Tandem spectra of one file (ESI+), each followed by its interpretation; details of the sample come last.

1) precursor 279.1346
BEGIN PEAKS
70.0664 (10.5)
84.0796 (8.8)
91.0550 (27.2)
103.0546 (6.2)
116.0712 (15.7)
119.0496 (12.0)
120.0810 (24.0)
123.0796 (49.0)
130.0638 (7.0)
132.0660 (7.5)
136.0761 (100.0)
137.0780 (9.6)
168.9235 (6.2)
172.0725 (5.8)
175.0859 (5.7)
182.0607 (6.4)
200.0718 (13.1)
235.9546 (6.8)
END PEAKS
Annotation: [M+H]+ of C14H18N2O4; a weak lead is tyrosyl-proline, NC(Cc1ccc(O)cc1)C(=O)N1CCCC1C(=O)O or something close to it. Likely class: Carboxylic acids and derivatives. Retention time: 113 s.
Candidates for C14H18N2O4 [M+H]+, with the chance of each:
- tyrosyl-proline, NC(Cc1ccc(O)cc1)C(=O)N1CCCC1C(=O)O (63%)
- NC(Cc1ccccc1)C(=O)N1CC(O)CC1C(=O)O (4%)
- none of these (33%)
Peaks:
- 200.0718 = C12H10NO2+ loss of C2H9NO2
- 182.0607 = C12H8NO+ loss of C2H11NO3
- 136.0761 = C8H10NO+
- 132.0660 = C5H10NO3+
- 119.0496 = C8H7O+
- 116.0712 = C5H10NO2+
- 103.0546 = C8H7+
- 91.0550 = C7H7+
- 70.0664 = C4H8N+

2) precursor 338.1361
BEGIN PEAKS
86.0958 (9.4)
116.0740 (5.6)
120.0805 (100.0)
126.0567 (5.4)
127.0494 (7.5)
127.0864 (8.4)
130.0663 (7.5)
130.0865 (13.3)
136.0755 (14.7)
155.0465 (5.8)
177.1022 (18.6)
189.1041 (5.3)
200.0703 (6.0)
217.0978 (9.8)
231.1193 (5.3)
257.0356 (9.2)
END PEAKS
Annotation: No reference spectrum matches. Ranked ion formulas (unconfirmed): C15H20N3O6+ (81% of fragment height). Small ions: 130.0663 C9H8N+, 126.0567 C6H8NO2+, 86.0958 C5H12N+. Retention time: 114 s.

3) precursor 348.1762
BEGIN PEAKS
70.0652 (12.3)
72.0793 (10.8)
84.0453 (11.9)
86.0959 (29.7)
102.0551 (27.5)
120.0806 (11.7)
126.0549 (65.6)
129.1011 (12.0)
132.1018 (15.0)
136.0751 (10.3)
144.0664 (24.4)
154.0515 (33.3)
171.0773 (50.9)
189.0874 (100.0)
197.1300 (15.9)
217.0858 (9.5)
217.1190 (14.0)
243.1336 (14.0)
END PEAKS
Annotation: [M+H]+ of C14H25N3O7; a weak lead is Ser-Glu-Ile, CCC(C)C(NC(=O)C(CCC(=O)O)NC(=O)C(N)CO)C(=O)O or something close to it. Retention time: 130 s.
Candidates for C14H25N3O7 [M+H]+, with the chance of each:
- Ser-Glu-Leu, CC(C)CC(NC(=O)C(CCC(=O)O)NC(=O)C(N)CO)C(=O)O (12%)
- Ser-Glu-Ile, CCC(C)C(NC(=O)C(CCC(=O)O)NC(=O)C(N)CO)C(=O)O (10%)
- none of these (78%)
Peaks:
- 243.1336 = C11H19N2O4+
- 217.1190 = C9H17N2O4+
- 197.1300 = C10H17N2O2+
- 189.0874 = C7H13N2O4+
- 171.0773 = C7H11N2O3+
- 154.0515 = C7H8NO3+
- 144.0664 = C6H10NO3+
- 132.1018 = C6H14NO2+
- 126.0549 = C6H8NO2+
- 102.0551 = C4H8NO2+
- 86.0959 = C5H12N+
- 84.0453 = C4H6NO+
- 70.0652 = C4H8N+

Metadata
Source: Mus musculus
Acquired on: maXis
Study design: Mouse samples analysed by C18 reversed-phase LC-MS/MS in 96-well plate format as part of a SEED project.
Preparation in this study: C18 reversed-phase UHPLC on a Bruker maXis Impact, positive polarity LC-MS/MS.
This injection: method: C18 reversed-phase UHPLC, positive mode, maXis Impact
Study: SEED - select analysis files
